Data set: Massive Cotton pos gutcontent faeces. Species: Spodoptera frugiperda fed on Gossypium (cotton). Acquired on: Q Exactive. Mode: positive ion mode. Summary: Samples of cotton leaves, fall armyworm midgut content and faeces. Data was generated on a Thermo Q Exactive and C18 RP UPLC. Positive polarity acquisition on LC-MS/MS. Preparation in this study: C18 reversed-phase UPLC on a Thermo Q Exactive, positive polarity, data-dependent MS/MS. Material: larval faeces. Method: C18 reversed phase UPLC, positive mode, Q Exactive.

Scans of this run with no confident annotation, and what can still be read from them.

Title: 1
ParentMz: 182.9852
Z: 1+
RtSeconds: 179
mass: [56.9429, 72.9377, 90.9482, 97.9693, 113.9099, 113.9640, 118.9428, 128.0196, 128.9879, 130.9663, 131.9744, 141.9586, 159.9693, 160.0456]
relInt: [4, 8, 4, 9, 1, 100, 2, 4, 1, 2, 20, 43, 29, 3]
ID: Reads as inorganic or metal-containing ion. Confidence 0.80.

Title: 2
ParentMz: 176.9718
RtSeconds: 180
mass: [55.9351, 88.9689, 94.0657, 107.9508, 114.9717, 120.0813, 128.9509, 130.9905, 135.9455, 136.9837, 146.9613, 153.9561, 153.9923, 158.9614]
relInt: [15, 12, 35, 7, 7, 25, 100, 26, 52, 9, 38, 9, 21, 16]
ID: Reads as inorganic or metal-containing ion. Confidence 0.80.

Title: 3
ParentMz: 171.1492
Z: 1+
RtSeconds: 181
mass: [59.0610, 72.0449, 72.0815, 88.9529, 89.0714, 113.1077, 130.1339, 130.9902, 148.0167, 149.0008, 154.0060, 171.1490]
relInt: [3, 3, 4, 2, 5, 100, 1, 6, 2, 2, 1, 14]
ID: Ion C9H19N2O+, likely [M+H]+ of C9H18N2O; structure open. Confidence 0.86.
Peaks: 72.0815: C4H10N+ (loss of C5H9NO); 89.0714: C3H9N2O+ (loss of C6H10); 113.1077: C6H13N2+ (loss of C3H6O); 171.1490: C9H19N2O+ (precursor)

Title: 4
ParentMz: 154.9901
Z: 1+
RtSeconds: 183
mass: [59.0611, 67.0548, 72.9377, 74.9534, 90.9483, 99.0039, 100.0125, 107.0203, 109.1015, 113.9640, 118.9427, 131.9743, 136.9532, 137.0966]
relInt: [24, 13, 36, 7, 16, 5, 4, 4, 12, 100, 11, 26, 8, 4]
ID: Reads as inorganic or metal-containing ion. Confidence 0.80.

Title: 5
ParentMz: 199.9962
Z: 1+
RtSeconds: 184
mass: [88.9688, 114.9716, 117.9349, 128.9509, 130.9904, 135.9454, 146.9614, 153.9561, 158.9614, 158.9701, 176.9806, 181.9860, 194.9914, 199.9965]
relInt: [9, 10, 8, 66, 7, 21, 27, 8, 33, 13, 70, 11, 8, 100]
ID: Reads as inorganic or metal-containing ion. Confidence 0.80.

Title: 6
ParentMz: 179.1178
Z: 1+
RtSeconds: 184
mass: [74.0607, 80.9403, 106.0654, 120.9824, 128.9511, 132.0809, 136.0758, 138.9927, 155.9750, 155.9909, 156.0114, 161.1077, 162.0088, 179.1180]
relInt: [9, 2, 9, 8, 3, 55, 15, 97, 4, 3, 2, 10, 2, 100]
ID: Composition C10H15N2O+; not identified further.

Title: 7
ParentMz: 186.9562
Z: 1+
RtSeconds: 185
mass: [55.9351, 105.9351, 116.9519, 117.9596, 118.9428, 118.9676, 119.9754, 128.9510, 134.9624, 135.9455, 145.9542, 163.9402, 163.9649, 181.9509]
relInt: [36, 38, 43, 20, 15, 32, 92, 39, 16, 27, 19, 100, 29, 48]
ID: Reads as inorganic or metal-containing ion. Confidence 0.80.

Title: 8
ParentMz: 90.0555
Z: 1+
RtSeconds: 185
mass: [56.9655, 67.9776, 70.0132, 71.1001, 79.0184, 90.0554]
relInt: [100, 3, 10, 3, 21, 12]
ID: Tentative composition C3H8NO2+. Much of the strong signal is not assigned to this ion.
